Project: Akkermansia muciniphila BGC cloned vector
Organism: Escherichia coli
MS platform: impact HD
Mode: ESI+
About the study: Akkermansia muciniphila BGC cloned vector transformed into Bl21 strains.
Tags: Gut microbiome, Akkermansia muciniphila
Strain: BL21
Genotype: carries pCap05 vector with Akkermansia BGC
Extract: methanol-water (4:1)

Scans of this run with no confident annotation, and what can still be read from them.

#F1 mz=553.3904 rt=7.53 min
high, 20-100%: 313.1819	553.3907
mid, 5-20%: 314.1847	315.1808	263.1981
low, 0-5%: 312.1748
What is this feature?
Likely formula C30H58O5S ([M+Na]+, ion C30H58NaO5S+). Estimated probability 0.71.
Structure candidates for C30H58O5S [M+Na]+, most likely first: 0.37 Didodecyl 3,3'-sulphinylbispropionate, CCCCCCCCCCCCOC(=O)CC[S+]([O-])CCC(=O)OCCCCCCCCCCCC | 0.63 other
Assigned peaks: m/z 263.1981 C15H28NaO2+ | m/z 313.1819 C15H30NaO3S+ | m/z 553.3907 C30H58NaO5S+ (precursor)

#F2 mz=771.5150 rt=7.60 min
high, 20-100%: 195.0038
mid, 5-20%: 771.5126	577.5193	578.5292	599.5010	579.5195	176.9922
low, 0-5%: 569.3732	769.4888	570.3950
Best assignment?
Likely formula C40H77O10P ([M+Na]+, ion C40H77NaO10P+). Likely class: Glycerophospholipids. Estimated probability 0.89.
Assigned peaks: m/z 195.0038 C3H9NaO6P+ | m/z 771.5126 C40H77NaO10P+ (precursor)

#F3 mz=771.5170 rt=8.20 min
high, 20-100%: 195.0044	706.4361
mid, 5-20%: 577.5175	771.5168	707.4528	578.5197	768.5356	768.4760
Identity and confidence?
Ion formula probably C40H77NaO10P+.
Assigned peaks: m/z 195.0044 C3H9NaO6P+ | m/z 771.5168 C40H77NaO10P+ (precursor)

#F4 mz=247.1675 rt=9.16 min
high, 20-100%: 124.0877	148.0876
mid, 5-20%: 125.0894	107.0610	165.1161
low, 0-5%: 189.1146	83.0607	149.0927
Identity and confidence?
Ion formula probably C12H19N6+. Estimated probability 0.74.
Assigned peaks: m/z 107.0610 C6H7N2+ | m/z 124.0877 C6H10N3+ | m/z 148.0876 C8H10N3+ (loss of C4H9N3) | m/z 165.1161 C8H13N4+ (loss of C4H6N2) | m/z 189.1146 C10H13N4+ (loss of C2H6N2)

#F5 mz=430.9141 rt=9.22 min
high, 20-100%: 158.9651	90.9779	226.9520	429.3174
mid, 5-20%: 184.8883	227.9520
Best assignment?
Likely salt cluster ion: C6H6O12Na7+. Estimated probability 0.84.

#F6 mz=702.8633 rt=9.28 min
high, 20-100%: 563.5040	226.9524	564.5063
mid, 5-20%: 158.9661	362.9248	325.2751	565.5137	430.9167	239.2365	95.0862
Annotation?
Likely salt cluster ion: C7H14O21P2Na9+. A better scan would help confirm this. Estimated probability 0.79.

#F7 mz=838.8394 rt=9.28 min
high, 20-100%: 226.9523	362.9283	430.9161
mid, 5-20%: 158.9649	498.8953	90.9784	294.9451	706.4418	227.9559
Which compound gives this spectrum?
Likely salt cluster ion: C12H8O20F6Na11+. Estimated probability 0.89.

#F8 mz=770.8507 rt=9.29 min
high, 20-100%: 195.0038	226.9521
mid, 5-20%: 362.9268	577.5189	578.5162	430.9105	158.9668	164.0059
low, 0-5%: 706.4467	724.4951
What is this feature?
Likely salt cluster ion: C11H7O18F6Na10+. A better scan would help confirm this. Estimated probability 0.88.

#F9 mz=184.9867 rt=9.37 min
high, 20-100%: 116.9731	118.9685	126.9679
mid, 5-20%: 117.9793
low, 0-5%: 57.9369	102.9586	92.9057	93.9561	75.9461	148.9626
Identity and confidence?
Reads as inorganic or metal-containing ion. Estimated probability 0.80.
